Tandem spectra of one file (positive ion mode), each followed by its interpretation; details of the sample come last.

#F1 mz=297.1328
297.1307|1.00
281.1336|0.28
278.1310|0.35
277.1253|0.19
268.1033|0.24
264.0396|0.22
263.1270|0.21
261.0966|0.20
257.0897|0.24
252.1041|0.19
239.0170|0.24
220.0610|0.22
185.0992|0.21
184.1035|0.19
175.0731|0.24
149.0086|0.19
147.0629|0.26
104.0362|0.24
Mass differences fit HF to 277.1253. tR 2.1 min.

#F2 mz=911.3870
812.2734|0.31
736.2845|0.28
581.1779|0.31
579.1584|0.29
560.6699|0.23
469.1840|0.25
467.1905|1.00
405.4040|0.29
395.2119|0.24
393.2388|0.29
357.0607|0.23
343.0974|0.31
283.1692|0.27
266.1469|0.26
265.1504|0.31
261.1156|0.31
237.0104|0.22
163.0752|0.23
Ion formula probably C42H64NaO20+. This ion alone may not settle the call. tR 2.5 min.
Assigned peaks: 163.0752 = C10H11O2+; 237.0104 = C3H9O12+; 405.4040 = C26H54NaO+

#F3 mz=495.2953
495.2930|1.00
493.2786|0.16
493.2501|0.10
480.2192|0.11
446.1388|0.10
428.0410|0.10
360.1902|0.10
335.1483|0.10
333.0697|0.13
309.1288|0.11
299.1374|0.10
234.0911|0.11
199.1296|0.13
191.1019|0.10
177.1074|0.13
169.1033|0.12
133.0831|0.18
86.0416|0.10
Ion formula probably C28H39N4O4+. The call may need more than this one scan. tR 3.4 min.

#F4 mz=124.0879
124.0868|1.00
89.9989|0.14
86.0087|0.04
Ion formula probably C6H10N3+. A better scan would help confirm this. tR 8.0 min.

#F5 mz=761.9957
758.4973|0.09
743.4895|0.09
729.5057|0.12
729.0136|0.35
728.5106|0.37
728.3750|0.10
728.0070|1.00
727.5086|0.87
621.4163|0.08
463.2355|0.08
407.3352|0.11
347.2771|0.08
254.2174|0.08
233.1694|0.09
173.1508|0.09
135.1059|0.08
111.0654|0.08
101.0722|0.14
Mass differences fit H2S to 728.0070. Small ions: 101.0722 C4H9N2O+. tR 9.4 min.

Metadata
Organism listed for the study: Homo sapiens
Instrument: maXis
Study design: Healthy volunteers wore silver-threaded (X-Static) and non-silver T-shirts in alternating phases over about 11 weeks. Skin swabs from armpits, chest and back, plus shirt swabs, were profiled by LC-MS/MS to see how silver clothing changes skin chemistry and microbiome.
Material: shirt swab
Method: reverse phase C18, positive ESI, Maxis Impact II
Time: Week 8
Study: Lululemon clothes study
